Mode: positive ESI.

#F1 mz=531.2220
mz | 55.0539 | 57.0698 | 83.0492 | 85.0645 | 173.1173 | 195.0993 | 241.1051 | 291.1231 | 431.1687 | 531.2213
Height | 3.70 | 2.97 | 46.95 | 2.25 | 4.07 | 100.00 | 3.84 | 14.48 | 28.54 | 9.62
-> [M+Na]+ of C26H36O10; a weak lead is CC=C(C)C(=O)OC(c1cc(OC)c2c(c1)OCO2)C(C)OC(=O)C(C)(O)C(C)OC(=O)CC(C)C or something close to it. Class: Benzodioxoles. tR 3.4 min.
Structure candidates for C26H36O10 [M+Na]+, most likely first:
  CC=C(C)C(=O)OC(c1cc(OC)c2c(c1)OCO2)C(C)OC(=O)C(C)(O)C(C)OC(=O)CC(C)C: 0.37
  CC=C(C)C(=O)OC(c1cc(OC)c2c(c1)OCO2)C(C)OC(=O)C(C)(O)C(C)OC(=O)C(C)CC: 0.26
  COc1cc(C(OC(=O)C=C(C)C)C(C)OC(=O)C(C)(O)C(C)OC(=O)CC(C)C)cc2c1OCO2: 0.07
  none of these: 0.30
Fragment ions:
  83.0492 = C5H7O+
  173.1173 = C9H17O3+
  195.0993 = C9H16NaO3+
  291.1231 = C16H19O5+
  531.2213 = C26H36NaO10+ (precursor)

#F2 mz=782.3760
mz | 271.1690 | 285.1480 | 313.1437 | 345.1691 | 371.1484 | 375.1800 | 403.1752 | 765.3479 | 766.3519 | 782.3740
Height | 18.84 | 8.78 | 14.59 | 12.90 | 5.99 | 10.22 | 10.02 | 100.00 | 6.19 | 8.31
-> Best ion formula, uncertain: C43H52N5O9+. tR 3.4 min.
Fragment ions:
  271.1690 = C18H23O2+
  285.1480 = C18H21O3+
  765.3479 = C43H49N4O9+
  782.3740 = C43H52N5O9+ (precursor)

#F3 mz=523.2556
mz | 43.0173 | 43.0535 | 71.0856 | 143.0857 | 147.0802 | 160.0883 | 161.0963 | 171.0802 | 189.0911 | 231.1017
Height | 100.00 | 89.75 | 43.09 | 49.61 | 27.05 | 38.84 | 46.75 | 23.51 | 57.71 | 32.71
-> Best ion formula, uncertain: C27H39O10+. tR 3.5 min.
Fragment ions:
  43.0173 = C2H3O+
  43.0535 = C3H7+
  71.0856 = C5H11+
  143.0857 = C11H11+
  147.0802 = C10H11O+
  160.0883 = C11H12O+•
  161.0963 = C11H13O+
  171.0802 = C12H11O+
  189.0911 = C12H13O2+
  231.1017 = C14H15O3+

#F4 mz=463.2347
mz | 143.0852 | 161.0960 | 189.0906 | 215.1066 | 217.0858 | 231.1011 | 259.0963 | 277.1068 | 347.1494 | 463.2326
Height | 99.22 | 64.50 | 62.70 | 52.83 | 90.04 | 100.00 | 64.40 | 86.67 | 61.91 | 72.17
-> Best ion formula, uncertain: C25H35O8+. This scan alone may not settle the call. tR 3.5 min.
Fragment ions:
  143.0852 = C11H11+
  161.0960 = C11H13O+
  189.0906 = C12H13O2+
  215.1066 = C14H15O2+
  217.0858 = C13H13O3+
  231.1011 = C14H15O3+
  259.0963 = C15H15O4+
  277.1068 = C15H17O5+
  347.1494 = C19H23O6+
  463.2326 = C25H35O8+ (precursor)

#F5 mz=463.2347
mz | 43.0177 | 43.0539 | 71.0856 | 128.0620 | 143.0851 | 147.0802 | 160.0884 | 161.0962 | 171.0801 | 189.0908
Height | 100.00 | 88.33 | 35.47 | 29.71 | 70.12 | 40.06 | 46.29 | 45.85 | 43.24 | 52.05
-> Best ion formula, uncertain: C25H35O8+. This scan alone may not settle the call. tR 3.6 min.
Fragment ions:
  43.0177 = C2H3O+
  43.0539 = C3H7+
  71.0856 = C5H11+
  128.0620 = C10H8+•
  143.0851 = C11H11+
  147.0802 = C10H11O+
  160.0884 = C11H12O+•
  161.0962 = C11H13O+
  171.0801 = C12H11O+
  189.0908 = C12H13O2+

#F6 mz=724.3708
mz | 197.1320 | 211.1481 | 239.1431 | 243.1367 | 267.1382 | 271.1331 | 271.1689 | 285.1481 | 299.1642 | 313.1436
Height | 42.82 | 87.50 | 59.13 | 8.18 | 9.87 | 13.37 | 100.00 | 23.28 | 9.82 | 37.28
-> Formula candidates: C40H54NO11+, score 0.17; C33H58NO16+, score 0.09. tR 3.6 min.

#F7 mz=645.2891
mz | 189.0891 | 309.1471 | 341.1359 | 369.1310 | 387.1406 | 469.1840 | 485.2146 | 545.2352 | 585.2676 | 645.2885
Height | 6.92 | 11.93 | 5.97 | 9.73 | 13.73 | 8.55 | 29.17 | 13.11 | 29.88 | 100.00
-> Likely formula C32H46O12 ([M+Na]+, ion C32H46NaO12+). Class: Carboxylic acids and derivatives. tR 3.6 min.
Structure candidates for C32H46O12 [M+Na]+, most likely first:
  thapsigargicin, CC=C(C)C(=O)OC1C(C)=C2C(C1OC(=O)CCCCC)C(C)(OC(C)=O)CC(OC(=O)CCC)C1(O)C2OC(=O)C1(C)O: 0.43
  CC=C(C)C(=O)OC1C(C)=C2C(C1OC(=O)CCCCCCC)C(C)(OC(C)=O)CC(OC(C)=O)C1(O)C2OC(=O)C1(C)O: 0.08
  CC=C(C)C(=O)OC1C(C)=C2C(C1OC(=O)CCCC)C(C)(OC(C)=O)CC(OC(=O)C(C)CC)C1(O)C2OC(=O)C1(C)O: 0.05
  none of these: 0.44
Fragment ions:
  469.1840 = C24H30NaO8+
  645.2885 = C32H46NaO12+ (precursor)

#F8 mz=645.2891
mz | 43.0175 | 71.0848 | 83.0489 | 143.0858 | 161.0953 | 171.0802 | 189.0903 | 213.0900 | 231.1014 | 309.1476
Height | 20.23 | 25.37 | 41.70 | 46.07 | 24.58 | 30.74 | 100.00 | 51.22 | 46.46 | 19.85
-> [M+Na]+ of C32H46O12; a weak lead is thapsigargicin, CC=C(C)C(=O)OC1C(C)=C2C(C1OC(=O)CCCCC)C(C)(OC(C)=O)CC(OC(=O)CCC)C1(O)C2OC(=O)C1(C)O or something close to it. Class: Carboxylic acids and derivatives. Another ion of the same compound would help confirm this. tR 3.6 min.
Fragment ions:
  43.0175 = C2H3O+
  71.0848 = C5H11+
  83.0489 = C5H7O+
  143.0858 = C11H11+
  161.0953 = C11H13O+
  171.0802 = C12H11O+
  189.0903 = C12H13O2+
  213.0900 = C14H13O2+
  231.1014 = C14H15O3+
  309.1476 = C20H21O3+

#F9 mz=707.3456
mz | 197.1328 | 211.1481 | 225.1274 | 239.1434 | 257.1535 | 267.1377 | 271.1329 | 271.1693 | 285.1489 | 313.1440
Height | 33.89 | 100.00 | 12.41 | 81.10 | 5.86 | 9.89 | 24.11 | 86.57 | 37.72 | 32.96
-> Formula candidates: C33H55O16+, score 0.22. tR 3.7 min.

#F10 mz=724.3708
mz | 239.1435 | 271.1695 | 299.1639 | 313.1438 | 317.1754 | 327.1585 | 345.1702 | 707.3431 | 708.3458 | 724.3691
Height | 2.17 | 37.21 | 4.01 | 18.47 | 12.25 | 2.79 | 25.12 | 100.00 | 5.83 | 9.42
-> Mass differences fit NH3 to 707.3431. Formula candidates: C40H54NO11+, score 0.39; C33H58NO16+, score 0.24. tR 3.7 min.

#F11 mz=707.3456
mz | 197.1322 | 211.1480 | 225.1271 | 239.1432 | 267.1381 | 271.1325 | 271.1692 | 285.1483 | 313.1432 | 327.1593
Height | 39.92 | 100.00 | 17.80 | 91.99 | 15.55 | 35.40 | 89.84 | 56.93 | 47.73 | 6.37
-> Formula candidates: C33H55O16+, score 0.21. tR 3.7 min.

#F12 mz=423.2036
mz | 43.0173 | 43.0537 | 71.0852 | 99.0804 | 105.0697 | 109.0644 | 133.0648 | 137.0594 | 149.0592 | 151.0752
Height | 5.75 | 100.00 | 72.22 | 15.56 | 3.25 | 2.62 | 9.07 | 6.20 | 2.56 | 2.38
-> Best ion formula, uncertain: C22H31O8+. This scan alone may not settle the call. tR 3.7 min.
Fragment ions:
  43.0173 = C2H3O+
  43.0537 = C3H7+
  71.0852 = C5H11+
  99.0804 = C6H11O+
  133.0648 = C9H9O+
  137.0594 = C8H9O2+

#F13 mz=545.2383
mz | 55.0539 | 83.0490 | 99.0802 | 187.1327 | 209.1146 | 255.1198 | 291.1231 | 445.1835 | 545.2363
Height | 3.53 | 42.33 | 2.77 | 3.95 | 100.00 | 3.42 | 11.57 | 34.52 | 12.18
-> [M+Na]+ of C27H38O10, probably Neohelmanthicin C, CC=C(C)C(=O)OC(c1cc(OC)c2c(c1)OCO2)C(C)OC(=O)C(C)(O)C(C)OC(=O)CCCCC. Class: Benzodioxoles. tR 3.7 min.
Structure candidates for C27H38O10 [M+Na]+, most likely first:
  Neohelmanthicin C, CC=C(C)C(=O)OC(c1cc(OC)c2c(c1)OCO2)C(C)OC(=O)C(C)(O)C(C)OC(=O)CCCCC: 0.73
  none of these: 0.27
Fragment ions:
  83.0490 = C5H7O+ (*C(=O)C(C)=CC)
  209.1146 = C10H18NaO3+
  291.1231 = C16H19O5+ (*C(C)C(OC(=O)C(C)=CC)c1cc(OC)c2c(c1)OCO2)
  545.2363 = C27H38NaO10+ (precursor)

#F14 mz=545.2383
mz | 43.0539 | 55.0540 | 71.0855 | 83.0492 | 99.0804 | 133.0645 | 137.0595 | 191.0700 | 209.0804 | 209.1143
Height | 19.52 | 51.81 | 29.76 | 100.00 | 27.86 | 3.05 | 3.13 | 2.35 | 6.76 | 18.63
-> Tentatively Neohelmanthicin C, CC=C(C)C(=O)OC(c1cc(OC)c2c(c1)OCO2)C(C)OC(=O)C(C)(O)C(C)OC(=O)CCCCC (C27H38O10, [M+Na]+). tR 3.7 min.
Structure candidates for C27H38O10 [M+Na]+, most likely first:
  Neohelmanthicin C, CC=C(C)C(=O)OC(c1cc(OC)c2c(c1)OCO2)C(C)OC(=O)C(C)(O)C(C)OC(=O)CCCCC: 0.58
  none of these: 0.42
Fragment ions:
  43.0539 = C3H7+
  55.0540 = C4H7+
  71.0855 = C5H11+
  83.0492 = C5H7O+
  99.0804 = C6H11O+
  209.0804 = C11H13O4+
  209.1143 = C10H18NaO3+

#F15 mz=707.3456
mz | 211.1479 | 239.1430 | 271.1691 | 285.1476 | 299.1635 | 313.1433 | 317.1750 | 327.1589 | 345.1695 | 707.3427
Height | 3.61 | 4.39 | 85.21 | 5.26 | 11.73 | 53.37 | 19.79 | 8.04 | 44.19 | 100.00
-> Formula candidates: C31H56NaO16+, score 0.09. tR 3.7 min.

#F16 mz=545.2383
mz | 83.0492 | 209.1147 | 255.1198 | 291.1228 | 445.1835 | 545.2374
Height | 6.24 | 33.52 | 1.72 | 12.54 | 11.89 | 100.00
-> [M+Na]+ of C27H38O10, probably Neohelmanthicin C, CC=C(C)C(=O)OC(c1cc(OC)c2c(c1)OCO2)C(C)OC(=O)C(C)(O)C(C)OC(=O)CCCCC. Class: Benzodioxoles. tR 3.8 min.
Structure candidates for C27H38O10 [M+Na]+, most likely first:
  Neohelmanthicin C, CC=C(C)C(=O)OC(c1cc(OC)c2c(c1)OCO2)C(C)OC(=O)C(C)(O)C(C)OC(=O)CCCCC: 0.73
  none of these: 0.27
Fragment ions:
  83.0492 = C5H7O+ (*C(=O)C(C)=CC)
  209.1147 = C10H18NaO3+
  255.1198 = C11H20NaO5+
  291.1228 = C16H19O5+ (*C(C)C(OC(=O)C(C)=CC)c1cc(OC)c2c(c1)OCO2)
  545.2374 = C27H38NaO10+ (precursor)

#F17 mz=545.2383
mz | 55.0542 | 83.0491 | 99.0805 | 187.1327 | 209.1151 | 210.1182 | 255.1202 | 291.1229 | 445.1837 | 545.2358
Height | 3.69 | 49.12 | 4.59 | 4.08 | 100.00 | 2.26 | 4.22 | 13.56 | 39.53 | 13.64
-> [M+Na]+ of C27H38O10, probably Neohelmanthicin C, CC=C(C)C(=O)OC(c1cc(OC)c2c(c1)OCO2)C(C)OC(=O)C(C)(O)C(C)OC(=O)CCCCC. Class: Benzodioxoles. tR 3.8 min.
Structure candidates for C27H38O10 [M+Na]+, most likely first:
  Neohelmanthicin C, CC=C(C)C(=O)OC(c1cc(OC)c2c(c1)OCO2)C(C)OC(=O)C(C)(O)C(C)OC(=O)CCCCC: 0.73
  none of these: 0.27
Fragment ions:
  83.0491 = C5H7O+ (*C(=O)C(C)=CC)
  99.0805 = C6H11O+ (*C(=O)CCCCC)
  187.1327 = C10H19O3+ (*C(C)(O)C(C)OC(=O)CCCCC)
  291.1229 = C16H19O5+ (*C(C)C(OC(=O)C(C)=CC)c1cc(OC)c2c(c1)OCO2)
  545.2358 = C27H38NaO10+ (precursor)

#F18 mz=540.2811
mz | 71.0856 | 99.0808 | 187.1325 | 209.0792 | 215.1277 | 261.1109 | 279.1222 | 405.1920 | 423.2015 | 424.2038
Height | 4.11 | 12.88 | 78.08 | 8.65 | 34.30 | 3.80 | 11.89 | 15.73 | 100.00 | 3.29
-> Tentatively Neohelmanthicin C, CC=C(C)C(=O)OC(c1cc(OC)c2c(c1)OCO2)C(C)OC(=O)C(C)(O)C(C)OC(=O)CCCCC (C27H38O10, [M+NH4]+). Class: Benzodioxoles. tR 3.8 min.
Structure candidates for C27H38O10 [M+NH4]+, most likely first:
  Neohelmanthicin C, CC=C(C)C(=O)OC(c1cc(OC)c2c(c1)OCO2)C(C)OC(=O)C(C)(O)C(C)OC(=O)CCCCC: 0.60
  none of these: 0.40
Fragment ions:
  71.0856 = C5H11+
  99.0808 = C6H11O+
  187.1325 = C10H19O3+
  209.0792 = C11H13O4+
  215.1277 = C11H19O4+
  279.1222 = C15H19O5+
  423.2015 = C22H31O8+

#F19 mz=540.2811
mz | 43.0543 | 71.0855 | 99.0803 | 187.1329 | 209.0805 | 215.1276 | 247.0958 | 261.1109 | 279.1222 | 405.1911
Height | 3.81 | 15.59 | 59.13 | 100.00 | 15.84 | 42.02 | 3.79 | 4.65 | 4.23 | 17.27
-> Likely formula C27H38O10 ([M+NH4]+, ion C27H42NO10+). tR 3.8 min.
Structure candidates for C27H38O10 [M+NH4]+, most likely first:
  Neohelmanthicin C, CC=C(C)C(=O)OC(c1cc(OC)c2c(c1)OCO2)C(C)OC(=O)C(C)(O)C(C)OC(=O)CCCCC: 0.48
  none of these: 0.52
Fragment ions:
  71.0855 = C5H11+
  99.0803 = C6H11O+
  187.1329 = C10H19O3+
  209.0805 = C11H13O4+
  215.1276 = C11H19O4+
  261.1109 = C15H17O4+
  279.1222 = C15H19O5+
  405.1911 = C22H29O7+

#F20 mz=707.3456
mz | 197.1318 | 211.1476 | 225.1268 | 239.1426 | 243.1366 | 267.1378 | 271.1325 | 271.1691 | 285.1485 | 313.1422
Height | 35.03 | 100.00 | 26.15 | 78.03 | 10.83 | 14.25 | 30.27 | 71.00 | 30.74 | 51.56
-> Formula candidates: C33H55O16+, score 0.22. tR 3.8 min.

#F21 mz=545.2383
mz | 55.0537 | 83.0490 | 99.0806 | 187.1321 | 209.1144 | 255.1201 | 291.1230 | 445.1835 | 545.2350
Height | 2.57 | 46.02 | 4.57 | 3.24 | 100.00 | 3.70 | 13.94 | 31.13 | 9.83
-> [M+Na]+ of C27H38O10, probably Neohelmanthicin C, CC=C(C)C(=O)OC(c1cc(OC)c2c(c1)OCO2)C(C)OC(=O)C(C)(O)C(C)OC(=O)CCCCC. Class: Benzodioxoles. tR 3.8 min.
Structure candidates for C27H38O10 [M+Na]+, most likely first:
  Neohelmanthicin C, CC=C(C)C(=O)OC(c1cc(OC)c2c(c1)OCO2)C(C)OC(=O)C(C)(O)C(C)OC(=O)CCCCC: 0.73
  none of these: 0.27
Fragment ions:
  83.0490 = C5H7O+ (*C(=O)C(C)=CC)
  99.0806 = C6H11O+ (*C(=O)CCCCC)
  209.1144 = C10H18NaO3+
  291.1230 = C16H19O5+ (*C(C)C(OC(=O)C(C)=CC)c1cc(OC)c2c(c1)OCO2)
  545.2350 = C27H38NaO10+ (precursor)

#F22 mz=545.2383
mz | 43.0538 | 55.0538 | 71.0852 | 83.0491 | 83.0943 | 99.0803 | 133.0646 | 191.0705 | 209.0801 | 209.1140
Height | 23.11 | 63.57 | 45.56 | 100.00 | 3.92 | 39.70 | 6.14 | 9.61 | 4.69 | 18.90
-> Tentatively Neohelmanthicin C, CC=C(C)C(=O)OC(c1cc(OC)c2c(c1)OCO2)C(C)OC(=O)C(C)(O)C(C)OC(=O)CCCCC (C27H38O10, [M+Na]+). tR 3.8 min.
Structure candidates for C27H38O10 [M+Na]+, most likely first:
  Neohelmanthicin C, CC=C(C)C(=O)OC(c1cc(OC)c2c(c1)OCO2)C(C)OC(=O)C(C)(O)C(C)OC(=O)CCCCC: 0.58
  none of these: 0.42
Fragment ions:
  43.0538 = C3H7+
  55.0538 = C4H7+
  71.0852 = C5H11+
  83.0491 = C5H7O+
  99.0803 = C6H11O+
  133.0646 = C9H9O+
  191.0705 = C11H11O3+
  209.0801 = C11H13O4+
  209.1140 = C10H18NaO3+

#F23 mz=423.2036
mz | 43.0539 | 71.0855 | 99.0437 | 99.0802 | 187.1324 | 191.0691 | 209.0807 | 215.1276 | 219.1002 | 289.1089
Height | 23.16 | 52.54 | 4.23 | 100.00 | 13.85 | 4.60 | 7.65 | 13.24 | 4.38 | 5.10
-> Best ion formula, uncertain: C22H31O8+. This scan alone may not settle the call. tR 3.8 min.
Fragment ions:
  43.0539 = C3H7+
  71.0855 = C5H11+
  99.0437 = C5H7O2+
  99.0802 = C6H11O+
  187.1324 = C10H19O3+
  191.0691 = C11H11O3+
  209.0807 = C11H13O4+
  215.1276 = C11H19O4+
  219.1002 = C13H15O3+

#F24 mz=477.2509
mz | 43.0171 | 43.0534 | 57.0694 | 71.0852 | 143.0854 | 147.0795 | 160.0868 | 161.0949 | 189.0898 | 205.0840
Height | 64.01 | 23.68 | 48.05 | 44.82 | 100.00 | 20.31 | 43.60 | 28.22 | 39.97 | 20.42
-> Likely formula C26H36O8 ([M+H]+, ion C26H37O8+). tR 3.8 min.
Fragment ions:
  43.0171 = C2H3O+
  43.0534 = C3H7+
  57.0694 = C4H9+
  71.0852 = C5H11+
  143.0854 = C11H11+
  147.0795 = C10H11O+
  160.0868 = C11H12O+•
  161.0949 = C11H13O+
  189.0898 = C12H13O2+
  205.0840 = C12H13O3+

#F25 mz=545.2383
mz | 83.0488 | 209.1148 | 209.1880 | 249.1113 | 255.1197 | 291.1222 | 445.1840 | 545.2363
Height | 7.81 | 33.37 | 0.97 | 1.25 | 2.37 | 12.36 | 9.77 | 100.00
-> [M+Na]+ of C27H38O10, probably Neohelmanthicin C, CC=C(C)C(=O)OC(c1cc(OC)c2c(c1)OCO2)C(C)OC(=O)C(C)(O)C(C)OC(=O)CCCCC. Class: Benzodioxoles. tR 3.8 min.
Structure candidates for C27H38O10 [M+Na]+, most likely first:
  Neohelmanthicin C, CC=C(C)C(=O)OC(c1cc(OC)c2c(c1)OCO2)C(C)OC(=O)C(C)(O)C(C)OC(=O)CCCCC: 0.73
  none of these: 0.27
Fragment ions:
  83.0488 = C5H7O+ (*C(=O)C(C)=CC)
  209.1148 = C10H18NaO3+
  255.1197 = C11H20NaO5+
  291.1222 = C16H19O5+ (*C(C)C(OC(=O)C(C)=CC)c1cc(OC)c2c(c1)OCO2)
  545.2363 = C27H38NaO10+ (precursor)

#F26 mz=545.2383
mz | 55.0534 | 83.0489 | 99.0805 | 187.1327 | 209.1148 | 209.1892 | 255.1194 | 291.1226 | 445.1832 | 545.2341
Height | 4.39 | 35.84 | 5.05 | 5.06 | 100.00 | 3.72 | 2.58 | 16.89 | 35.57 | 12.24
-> [M+Na]+ of C27H38O10, probably Neohelmanthicin C, CC=C(C)C(=O)OC(c1cc(OC)c2c(c1)OCO2)C(C)OC(=O)C(C)(O)C(C)OC(=O)CCCCC. Class: Benzodioxoles. tR 3.8 min.
Structure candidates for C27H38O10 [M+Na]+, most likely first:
  Neohelmanthicin C, CC=C(C)C(=O)OC(c1cc(OC)c2c(c1)OCO2)C(C)OC(=O)C(C)(O)C(C)OC(=O)CCCCC: 0.73
  none of these: 0.27
Fragment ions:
  55.0534 = C4H7+
  83.0489 = C5H7O+ (*C(=O)C(C)=CC)
  99.0805 = C6H11O+ (*C(=O)CCCCC)
  187.1327 = C10H19O3+ (*C(C)(O)C(C)OC(=O)CCCCC)
  209.1148 = C10H18NaO3+
  291.1226 = C16H19O5+ (*C(C)C(OC(=O)C(C)=CC)c1cc(OC)c2c(c1)OCO2)
  545.2341 = C27H38NaO10+ (precursor)

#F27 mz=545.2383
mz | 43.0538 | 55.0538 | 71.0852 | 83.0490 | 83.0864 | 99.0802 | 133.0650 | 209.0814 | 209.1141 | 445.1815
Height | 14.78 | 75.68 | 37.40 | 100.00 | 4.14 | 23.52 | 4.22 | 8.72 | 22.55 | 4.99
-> Tentatively Neohelmanthicin C, CC=C(C)C(=O)OC(c1cc(OC)c2c(c1)OCO2)C(C)OC(=O)C(C)(O)C(C)OC(=O)CCCCC (C27H38O10, [M+Na]+). tR 3.8 min.
Structure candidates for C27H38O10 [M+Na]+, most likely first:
  Neohelmanthicin C, CC=C(C)C(=O)OC(c1cc(OC)c2c(c1)OCO2)C(C)OC(=O)C(C)(O)C(C)OC(=O)CCCCC: 0.58
  none of these: 0.42
Fragment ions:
  43.0538 = C3H7+
  55.0538 = C4H7+
  71.0852 = C5H11+
  83.0490 = C5H7O+
  83.0864 = C6H11+
  99.0802 = C6H11O+
  133.0650 = C9H9O+
  209.0814 = C11H13O4+
  209.1141 = C10H18NaO3+

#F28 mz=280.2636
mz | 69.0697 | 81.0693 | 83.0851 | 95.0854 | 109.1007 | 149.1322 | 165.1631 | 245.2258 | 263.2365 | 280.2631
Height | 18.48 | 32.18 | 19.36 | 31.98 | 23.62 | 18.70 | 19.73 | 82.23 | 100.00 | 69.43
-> Likely the lipid FA 18:2 amide (C18H33NO, [M+H]+). tR 3.8 min.
Fragment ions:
  69.0697 = C5H9+
  81.0693 = C6H9+
  83.0851 = C6H11+
  95.0854 = C7H11+
  109.1007 = C8H13+
  149.1322 = C11H17+
  165.1631 = C12H21+
  245.2258 = C18H29+
  263.2365 = C18H31O+
  280.2631 = C18H34NO+ (precursor)

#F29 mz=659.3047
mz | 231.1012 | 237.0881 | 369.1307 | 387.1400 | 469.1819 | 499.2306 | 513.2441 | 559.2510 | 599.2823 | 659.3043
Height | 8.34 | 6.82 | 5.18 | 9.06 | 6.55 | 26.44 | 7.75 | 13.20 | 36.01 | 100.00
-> Likely formula C33H48O12 ([M+Na]+, ion C33H48NaO12+). Class: Carboxylic acids and derivatives. tR 3.8 min.
Structure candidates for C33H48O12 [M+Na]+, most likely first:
  CC=C(C)C(=O)OC1C(C)=C2C(C1OC(=O)CCCCCC)C(C)(OC(C)=O)CC(OC(=O)CCC)C1(O)C2OC(=O)C1(C)O (in silico): 0.11
  CC=C(C)C(=O)OC1C(C)=C2C(C1OC(=O)CCCCCCC)C(C)(OC(C)=O)CC(OC(=O)CC)C1(O)C2OC(=O)C1(C)O: 0.08
  CC=C(C)C(=O)OC1C(C)=C2C(C1OC(=O)CCCCC)C(C)(OC(C)=O)CC(OC(=O)CCC)C1(O)C2OC2OCOC21C: 0.06
  none of these: 0.75
Fragment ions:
  231.1012 = C14H15O3+
  237.0881 = C14H14NaO2+
  469.1819 = C24H30NaO8+
  513.2441 = C27H38NaO8+
  659.3043 = C33H48NaO12+ (precursor)

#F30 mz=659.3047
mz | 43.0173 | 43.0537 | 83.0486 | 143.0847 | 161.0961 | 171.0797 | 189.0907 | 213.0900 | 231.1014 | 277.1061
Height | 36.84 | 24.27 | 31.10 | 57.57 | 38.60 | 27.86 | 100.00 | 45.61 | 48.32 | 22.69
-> Likely formula C33H48O12 ([M+Na]+, ion C33H48NaO12+). This scan alone may not settle the call. tR 3.8 min.
Structure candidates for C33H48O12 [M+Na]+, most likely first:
  CC=C(C)C(=O)OC1C(C)=C2C(C1OC(=O)CCCCCC)C(C)(OC(C)=O)CC(OC(=O)CCC)C1(O)C2OC(=O)C1(C)O (in silico): 0.08
  CC=C(C)C(=O)OC1C(C)=C2C(C1OC(=O)CCCCCCC)C(C)(OC(C)=O)CC(OC(=O)CC)C1(O)C2OC(=O)C1(C)O: 0.06
  CC=C(C)C(=O)OC1C(C)=C2C(C1OC(=O)CCCCC)C(C)(OC(C)=O)CC(OC(=O)CCC)C1(O)C2OC2OCOC21C: 0.04
  none of these: 0.82
Fragment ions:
  43.0173 = C2H3O+
  43.0537 = C3H7+
  83.0486 = C5H7O+
  143.0847 = C11H11+
  161.0961 = C11H13O+
  171.0797 = C12H11O+
  189.0907 = C12H13O2+
  213.0900 = C14H13O2+
  231.1014 = C14H15O3+
  277.1061 = C15H17O5+

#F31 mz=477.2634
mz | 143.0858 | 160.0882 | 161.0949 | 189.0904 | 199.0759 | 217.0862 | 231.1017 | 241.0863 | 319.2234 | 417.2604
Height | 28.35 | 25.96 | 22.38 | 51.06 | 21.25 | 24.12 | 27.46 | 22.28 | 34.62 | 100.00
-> Formula candidates: C30H37O5+, score 0.71; C23H42O8P+, score 0.18. If C30H37O5+: assigned ions: 319.2234 C20H31O3+, 241.0863 C15H13O3+, 231.1017 C14H15O3+, 217.0862 C13H13O3+, 199.0759 C13H11O2+, 189.0904 C12H13O2+, 161.0949 C11H13O+, 143.0858 C11H11+. tR 3.9 min.

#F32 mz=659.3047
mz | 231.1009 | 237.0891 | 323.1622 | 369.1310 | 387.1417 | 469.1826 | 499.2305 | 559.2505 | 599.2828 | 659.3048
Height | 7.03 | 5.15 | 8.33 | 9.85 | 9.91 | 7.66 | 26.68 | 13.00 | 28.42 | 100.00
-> Likely formula C33H48O12 ([M+Na]+, ion C33H48NaO12+). tR 3.9 min.
Structure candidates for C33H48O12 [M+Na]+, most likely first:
  CC=C(C)C(=O)OC1C(C)=C2C(C1OC(=O)CCCCCC)C(C)(OC(C)=O)CC(OC(=O)CCC)C1(O)C2OC(=O)C1(C)O (in silico): 0.11
  CC=C(C)C(=O)OC1C(C)=C2C(C1OC(=O)CCCCCCC)C(C)(OC(C)=O)CC(OC(=O)CC)C1(O)C2OC(=O)C1(C)O: 0.08
  CC=C(C)C(=O)OC1C(C)=C2C(C1OC(=O)CCCCC)C(C)(OC(C)=O)CC(OC(=O)CCC)C1(O)C2OC2OCOC21C: 0.06
  none of these: 0.75
Fragment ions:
  231.1009 = C14H15O3+
  469.1826 = C24H30NaO8+
  659.3048 = C33H48NaO12+ (precursor)

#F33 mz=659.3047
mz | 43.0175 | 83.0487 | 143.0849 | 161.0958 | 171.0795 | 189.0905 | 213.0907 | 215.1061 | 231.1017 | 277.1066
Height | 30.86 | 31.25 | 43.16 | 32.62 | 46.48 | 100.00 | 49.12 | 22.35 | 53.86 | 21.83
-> Likely formula C33H48O12 ([M+Na]+, ion C33H48NaO12+). This scan alone may not settle the call. tR 3.9 min.
Structure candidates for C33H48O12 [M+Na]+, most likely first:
  CC=C(C)C(=O)OC1C(C)=C2C(C1OC(=O)CCCCCC)C(C)(OC(C)=O)CC(OC(=O)CCC)C1(O)C2OC(=O)C1(C)O (in silico): 0.08
  CC=C(C)C(=O)OC1C(C)=C2C(C1OC(=O)CCCCCCC)C(C)(OC(C)=O)CC(OC(=O)CC)C1(O)C2OC(=O)C1(C)O: 0.06
  CC=C(C)C(=O)OC1C(C)=C2C(C1OC(=O)CCCCC)C(C)(OC(C)=O)CC(OC(=O)CCC)C1(O)C2OC2OCOC21C: 0.04
  none of these: 0.82
Fragment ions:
  43.0175 = C2H3O+
  83.0487 = C5H7O+
  143.0849 = C11H11+
  161.0958 = C11H13O+
  171.0795 = C12H11O+
  189.0905 = C12H13O2+
  213.0907 = C14H13O2+
  215.1061 = C14H15O2+
  231.1017 = C14H15O3+
  277.1066 = C15H17O5+

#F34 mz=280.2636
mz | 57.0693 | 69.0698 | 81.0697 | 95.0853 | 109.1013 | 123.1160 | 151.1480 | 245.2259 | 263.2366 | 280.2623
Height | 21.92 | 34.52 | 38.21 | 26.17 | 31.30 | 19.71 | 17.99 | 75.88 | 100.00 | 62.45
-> Likely the lipid FA 18:2 amide (C18H33NO, [M+H]+). tR 3.9 min.
Fragment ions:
  57.0693 = C4H9+
  69.0698 = C5H9+
  81.0697 = C6H9+
  95.0853 = C7H11+
  109.1013 = C8H13+
  123.1160 = C9H15+
  151.1480 = C11H19+
  245.2259 = C18H29+
  263.2366 = C18H31O+
  280.2623 = C18H34NO+ (precursor)

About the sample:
Source: Thapsia garganica
Preparation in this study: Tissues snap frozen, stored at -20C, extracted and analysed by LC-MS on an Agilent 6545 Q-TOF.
Project: Thapsia Chemical Defense
Accession: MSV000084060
